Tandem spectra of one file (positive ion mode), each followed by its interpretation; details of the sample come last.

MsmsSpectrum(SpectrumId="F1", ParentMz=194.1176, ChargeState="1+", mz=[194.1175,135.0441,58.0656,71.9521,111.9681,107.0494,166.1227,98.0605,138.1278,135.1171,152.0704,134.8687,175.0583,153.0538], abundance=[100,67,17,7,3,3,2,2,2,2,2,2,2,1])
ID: [M]+ of C11H16NO2; best candidate, uncertain: (4-carboxyphenyl)methyl-trimethylazanium, C[N+](C)(C)Cc1ccc(C(=O)O)cc1. tR 2.9 min.
Structure candidates for C11H16NO2 [M]+, most likely first: (4-carboxyphenyl)methyl-trimethylazanium, C[N+](C)(C)Cc1ccc(C(=O)O)cc1 (0.57); (3-carboxyphenyl)methyl-trimethylazanium, C[N+](C)(C)Cc1cccc(C(=O)O)c1 (0.06); not listed (0.37)
Fragment ions: 58.0656: C3H8N+; 135.0441: C8H7O2+; 194.1175: C11H16NO2+ precursor

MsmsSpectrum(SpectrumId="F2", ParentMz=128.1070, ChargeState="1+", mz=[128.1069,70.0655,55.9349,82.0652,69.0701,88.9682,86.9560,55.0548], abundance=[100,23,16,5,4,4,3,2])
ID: Best ion formula, uncertain: C7H14NO+. tR 2.9 min.
Fragment ions: 55.0548: C4H7+; 69.0701: C5H9+; 70.0655: C4H8N+; 82.0652: C5H8N+; 128.1069: C7H14NO+ precursor

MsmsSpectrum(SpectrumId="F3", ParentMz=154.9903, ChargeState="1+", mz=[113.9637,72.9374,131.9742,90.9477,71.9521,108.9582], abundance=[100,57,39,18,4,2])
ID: Reads as inorganic or metal-containing ion. tR 2.9 min.

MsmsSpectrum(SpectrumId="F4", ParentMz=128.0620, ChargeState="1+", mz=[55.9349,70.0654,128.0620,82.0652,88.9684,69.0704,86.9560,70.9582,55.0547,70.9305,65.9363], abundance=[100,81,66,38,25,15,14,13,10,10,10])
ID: Reads as inorganic or metal-containing ion. A better scan would help confirm this. tR 3.0 min.

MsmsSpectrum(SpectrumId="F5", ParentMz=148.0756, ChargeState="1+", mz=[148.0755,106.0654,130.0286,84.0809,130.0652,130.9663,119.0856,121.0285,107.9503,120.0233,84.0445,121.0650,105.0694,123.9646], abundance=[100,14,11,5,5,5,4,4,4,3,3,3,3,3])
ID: The ion is C9H10NO+. tR 3.0 min.

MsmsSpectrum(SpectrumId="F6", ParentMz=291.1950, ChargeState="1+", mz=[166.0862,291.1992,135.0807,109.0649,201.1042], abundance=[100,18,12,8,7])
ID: Best ion formula, uncertain: C18H27O3+. Much of the strong signal is not assigned to this ion. tR 3.0 min.

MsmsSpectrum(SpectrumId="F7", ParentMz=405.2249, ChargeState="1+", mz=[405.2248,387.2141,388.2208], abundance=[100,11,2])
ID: C21H34NaO6+; most likely C21H34O6 as [M+Na]+. No structure assigned. tR 3.1 min.
Structure candidates for C21H34O6 [M+Na]+, most likely first: Sarcostin, CC(O)C1(O)CCC2(O)C3(O)CC=C4CC(O)CCC4(C)C3CC(O)C12C (0.16); CC(O)C1(O)CCC2(O)C3CC=C4CC(O)CCC4(C)C3C(O)C2(O)C1C (0.03); not listed (0.81)
Fragment ions: 387.2141: C21H32NaO5+; 388.2208: C21H33NaO5+•; 405.2248: C21H34NaO6+ precursor

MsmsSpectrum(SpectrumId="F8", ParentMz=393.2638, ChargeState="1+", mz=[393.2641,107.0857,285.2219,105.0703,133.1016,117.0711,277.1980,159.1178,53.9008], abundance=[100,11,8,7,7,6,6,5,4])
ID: Best ion formula, uncertain: C23H37O5+. tR 3.1 min.
Structure candidates for C23H36O5 [M+H]+, most likely first: 20,22-dihydrodigoxigenin, CC12CCC(O)CC1CCC1C2CC(O)C2(C)C(C3COC(=O)C3)CCC12O (0.25); CC12CCC(O)CC1CCC1C2CCC2(C)C1CCC21OCOC12COCO2 (0.18); CC(=O)OCC(=O)C1(O)CCC2C3CCC4CC(O)CCC4(C)C3CCC21C (0.05); not listed (0.52)
Fragment ions: 105.0703: C8H9+; 107.0857: C8H11+; 133.1016: C10H13+; 159.1178: C12H15+; 285.2219: C20H29O+; 393.2641: C23H37O5+ precursor

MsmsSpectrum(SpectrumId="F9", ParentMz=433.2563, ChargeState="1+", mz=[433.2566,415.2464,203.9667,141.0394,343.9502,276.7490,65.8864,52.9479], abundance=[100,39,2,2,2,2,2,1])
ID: Best ion formula, uncertain: C23H38NaO6+. tR 3.1 min.
Fragment ions: 141.0394: C3H9O6+; 415.2464: C23H36NaO5+; 433.2566: C23H38NaO6+ precursor

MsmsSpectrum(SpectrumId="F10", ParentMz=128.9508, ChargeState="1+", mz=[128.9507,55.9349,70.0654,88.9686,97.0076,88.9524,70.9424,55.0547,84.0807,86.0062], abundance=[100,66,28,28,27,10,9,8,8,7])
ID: Reads as inorganic or metal-containing ion. tR 3.2 min.

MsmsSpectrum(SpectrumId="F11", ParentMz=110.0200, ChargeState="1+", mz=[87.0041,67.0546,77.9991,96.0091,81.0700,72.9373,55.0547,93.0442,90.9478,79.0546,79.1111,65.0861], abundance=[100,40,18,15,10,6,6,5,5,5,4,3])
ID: Probably not a sample metabolite as such: magnesium adduct ion, MgC2H4N3O+. A better scan would help confirm this. tR 3.2 min.

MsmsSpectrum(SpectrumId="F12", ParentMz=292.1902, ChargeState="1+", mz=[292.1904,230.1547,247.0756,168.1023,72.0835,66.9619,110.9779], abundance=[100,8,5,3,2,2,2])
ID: C17H26NO3+; most likely C17H25NO3 as [M+H]+. No structure assigned. A better scan would help confirm this. tR 3.2 min.
Fragment ions: 168.1023: C9H14NO2+; 230.1547: C15H20NO+; 292.1904: C17H26NO3+ precursor

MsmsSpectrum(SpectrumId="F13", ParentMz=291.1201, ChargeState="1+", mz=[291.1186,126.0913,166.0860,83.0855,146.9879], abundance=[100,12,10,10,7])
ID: Best ion formula, uncertain: C14H20NaO5+. A better scan would help confirm this. tR 3.2 min.

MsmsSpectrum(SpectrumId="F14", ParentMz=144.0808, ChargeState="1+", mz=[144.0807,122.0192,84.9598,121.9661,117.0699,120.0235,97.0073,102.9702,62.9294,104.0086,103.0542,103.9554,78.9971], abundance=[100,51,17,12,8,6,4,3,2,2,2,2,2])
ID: The ion is C10H10N+. Possibly formed in the source. tR 3.2 min.

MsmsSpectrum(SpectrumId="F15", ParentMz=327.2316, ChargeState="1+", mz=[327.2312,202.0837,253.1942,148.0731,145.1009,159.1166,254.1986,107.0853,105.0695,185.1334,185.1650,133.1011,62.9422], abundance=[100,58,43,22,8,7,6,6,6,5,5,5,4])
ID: The ion is C22H31O2+. tR 3.3 min.

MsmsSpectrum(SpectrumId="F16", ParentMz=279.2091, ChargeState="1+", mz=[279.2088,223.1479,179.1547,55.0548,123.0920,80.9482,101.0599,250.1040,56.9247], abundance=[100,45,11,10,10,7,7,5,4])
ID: By mass alone: 55.0548 C4H7+. No confident formula. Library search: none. tR 3.3 min.

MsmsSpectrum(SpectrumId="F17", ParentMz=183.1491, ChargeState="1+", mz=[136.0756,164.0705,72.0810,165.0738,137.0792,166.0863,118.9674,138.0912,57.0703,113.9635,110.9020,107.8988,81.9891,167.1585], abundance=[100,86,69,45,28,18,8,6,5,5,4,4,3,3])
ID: The ion is C10H19N2O+. Much of the strong signal is not assigned to this ion. tR 3.3 min.

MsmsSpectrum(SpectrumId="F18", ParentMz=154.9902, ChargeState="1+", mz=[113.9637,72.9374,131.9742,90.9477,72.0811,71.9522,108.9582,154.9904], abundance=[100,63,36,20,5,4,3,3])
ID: Reads as inorganic or metal-containing ion. tR 3.3 min.

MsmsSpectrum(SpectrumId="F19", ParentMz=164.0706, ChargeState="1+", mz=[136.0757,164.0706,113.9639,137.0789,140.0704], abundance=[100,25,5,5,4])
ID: The ion is C9H10NO2+. A better scan would help confirm this. tR 3.3 min.
Fragment ions: 136.0757: C8H10NO+; 164.0706: C9H10NO2+ precursor

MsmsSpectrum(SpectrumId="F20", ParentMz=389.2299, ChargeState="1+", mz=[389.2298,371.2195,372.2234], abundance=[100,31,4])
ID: [M+Na]+ of C21H34O5; best candidate, uncertain: Arbaprostil, CCCCCC(C)(O)C=CC1C(O)CC(=O)C1CC=CCCCC(=O)O. Class: Fatty Acyls. tR 3.4 min.
Structure candidates for C21H34O5 [M+Na]+, most likely first: Arbaprostil, CCCCCC(C)(O)C=CC1C(O)CC(=O)C1CC=CCCCC(=O)O (0.65); Prostaglandin E2 methyl ester, CCCCCC(O)C=CC1C(O)CC(=O)C1CC=CCCCC(=O)OC (0.04); CCCCCC(O)C=CC1C(CCCCCCC(=O)O)=C(C=O)CC1O (0.03); not listed (0.28)
Fragment ions: 371.2195: C21H32NaO4+; 389.2298: C21H34NaO5+ precursor

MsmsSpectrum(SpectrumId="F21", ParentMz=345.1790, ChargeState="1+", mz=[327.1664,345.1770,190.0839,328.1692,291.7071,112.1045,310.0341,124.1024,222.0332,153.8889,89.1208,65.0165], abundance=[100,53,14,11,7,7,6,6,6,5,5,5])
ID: Best ion formula, uncertain: C17H26N2NaO4+. A better scan would help confirm this. tR 3.4 min.

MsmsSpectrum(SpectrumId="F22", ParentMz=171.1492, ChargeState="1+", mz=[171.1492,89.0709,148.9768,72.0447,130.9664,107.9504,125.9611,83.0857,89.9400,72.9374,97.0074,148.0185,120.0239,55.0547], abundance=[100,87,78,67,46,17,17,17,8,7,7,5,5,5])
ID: [M+H]+ of C9H18N2O; best candidate, uncertain: 3-Cyclohexyl-1,1-dimethylurea, CN(C)C(=O)NC1CCCCC1. tR 3.4 min.
Structure candidates for C9H18N2O [M+H]+, most likely first: 3-Cyclohexyl-1,1-dimethylurea, CN(C)C(=O)NC1CCCCC1 (0.60); not listed (0.40)
Fragment ions: 55.0547: C4H7+; 72.0447: C3H6NO+; 83.0857: C6H11+; 89.0709: C3H9N2O+; 171.1492: C9H19N2O+ precursor

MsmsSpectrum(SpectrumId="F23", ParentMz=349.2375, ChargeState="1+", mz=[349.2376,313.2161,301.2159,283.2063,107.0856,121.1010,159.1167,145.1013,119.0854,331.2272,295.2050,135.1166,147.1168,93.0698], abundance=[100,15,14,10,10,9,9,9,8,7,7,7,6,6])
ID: [M+H]+ of C21H32O4; best candidate, uncertain: Alfadolone, CC12CC(=O)C3C(CCC4CC(O)CCC43C)C1CCC2C(=O)CO. Class: Steroids and steroid derivatives. tR 3.4 min.
Structure candidates for C21H32O4 [M+H]+, most likely first: Alfadolone, CC12CC(=O)C3C(CCC4CC(O)CCC43C)C1CCC2C(=O)CO (0.61); CC(=O)C1(O)CCC2C3CCC4CC(O)CCC4(C)C3C(=O)CC21C (0.07); CC12CCCCC1CCC1C2C2CC3(C(O)O2)C(C(=O)CO)CCC13 (0.05); CC12CCC(O)CC1CCC1C2C(=O)CC2(C)C1CCC(=O)C2(C)O (0.04); not listed (0.23)
Fragment ions: 93.0698: C7H9+; 107.0856: C8H11+; 119.0854: C9H11+; 121.1010: C9H13+; 135.1166: C10H15+; 145.1013: C11H13+; 147.1168: C11H15+; 159.1167: C12H15+; 283.2063: C20H27O+; 295.2050: C21H27O+; 301.2159: C20H29O2+; 313.2161: C21H29O2+; 331.2272: C21H31O3+; 349.2376: C21H33O4+ precursor

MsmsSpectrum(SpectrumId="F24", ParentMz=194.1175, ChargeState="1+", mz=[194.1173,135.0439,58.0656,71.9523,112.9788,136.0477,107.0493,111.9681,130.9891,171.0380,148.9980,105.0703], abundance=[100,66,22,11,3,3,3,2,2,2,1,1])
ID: C11H16NO2+; most likely C11H16NO2 as [M]+. No structure assigned. tR 3.4 min.
Structure candidates for C11H16NO2 [M]+, most likely first: (4-carboxyphenyl)methyl-trimethylazanium, C[N+](C)(C)Cc1ccc(C(=O)O)cc1 (0.48); (3-carboxyphenyl)methyl-trimethylazanium, C[N+](C)(C)Cc1cccc(C(=O)O)c1 (0.03); not listed (0.49)
Fragment ions: 58.0656: C3H8N+; 135.0439: C8H7O2+; 194.1173: C11H16NO2+ precursor

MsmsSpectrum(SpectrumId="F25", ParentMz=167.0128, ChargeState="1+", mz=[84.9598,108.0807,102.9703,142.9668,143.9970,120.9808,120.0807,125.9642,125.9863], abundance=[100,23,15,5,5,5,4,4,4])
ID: Reads as inorganic or metal-containing ion. tR 3.4 min.

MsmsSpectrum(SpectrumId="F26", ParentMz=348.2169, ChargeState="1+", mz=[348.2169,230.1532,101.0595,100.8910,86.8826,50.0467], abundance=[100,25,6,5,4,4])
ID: C20H30NO4+; most likely C20H29NO4 as [M+H]+. No structure assigned. tR 3.5 min.
Structure candidates for C20H29NO4 [M+H]+, most likely first: CC(C)(C)c1ccc(N2C(=O)CCC2COCCCCC(=O)O)cc1 (0.24); not listed (0.76)
Fragment ions: 101.0595: C5H9O2+; 230.1532: C15H20NO+; 348.2169: C20H30NO4+ precursor

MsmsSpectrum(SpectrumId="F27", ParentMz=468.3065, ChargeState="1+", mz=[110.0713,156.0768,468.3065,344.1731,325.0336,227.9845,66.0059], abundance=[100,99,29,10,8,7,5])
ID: Best ion formula, uncertain: C24H42N3O6+. tR 3.6 min.
Fragment ions: 110.0713: C5H8N3+; 156.0768: C6H10N3O2+; 468.3065: C24H42N3O6+ precursor

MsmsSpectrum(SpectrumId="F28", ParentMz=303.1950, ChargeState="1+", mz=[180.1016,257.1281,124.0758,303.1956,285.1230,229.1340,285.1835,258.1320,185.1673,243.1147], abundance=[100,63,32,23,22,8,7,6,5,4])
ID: The ion is C19H27O3+. A better scan would help confirm this. Much of the strong signal is not assigned to this ion. tR 3.6 min.

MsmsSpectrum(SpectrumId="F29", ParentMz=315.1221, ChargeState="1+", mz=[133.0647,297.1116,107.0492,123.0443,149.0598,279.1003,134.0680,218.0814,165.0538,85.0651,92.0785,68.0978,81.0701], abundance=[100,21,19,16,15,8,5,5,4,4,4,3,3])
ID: [M+H]+ of C18H18O5; a weak lead is 6-Hydroxyenterolactone, O=C1OCC(Cc2cccc(O)c2)C1Cc1cc(O)ccc1O or something close to it. Class: Furanoid lignans. tR 3.6 min.
Structure candidates for C18H18O5 [M+H]+, most likely first: 5-Hydroxyenterolactone, O=C1OCC(Cc2cccc(O)c2)C1Cc1cc(O)cc(O)c1 (0.26); 4'-Hydroxyenterolactone, O=C1OCC(Cc2ccc(O)c(O)c2)C1Cc1cccc(O)c1 (0.10); 4-Hydroxyenterolactone, O=C1OCC(Cc2cccc(O)c2)C1Cc1ccc(O)c(O)c1 (0.08); 6'-Hydroxyenterolactone, O=C1OCC(Cc2cc(O)ccc2O)C1Cc1cccc(O)c1 (0.04); 6-Hydroxyenterolactone, O=C1OCC(Cc2cccc(O)c2)C1Cc1cc(O)ccc1O (0.04); not listed (0.48)
Fragment ions: 85.0651: C5H9O+; 107.0492: C7H7O+; 123.0443: C7H7O2+; 133.0647: C9H9O+; 149.0598: C9H9O2+; 165.0538: C9H9O3+; 297.1116: C18H17O4+

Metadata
Organism: Rattus norvegicus
Instrument: Q Exactive
Sample metadata: material: cecum; method: C18 reverse phase, positive mode, Q Exactive; setting: site MI; extract: 50% MeOH
Data set: CMI - SEED - Cecum Metabolomics
MassIVE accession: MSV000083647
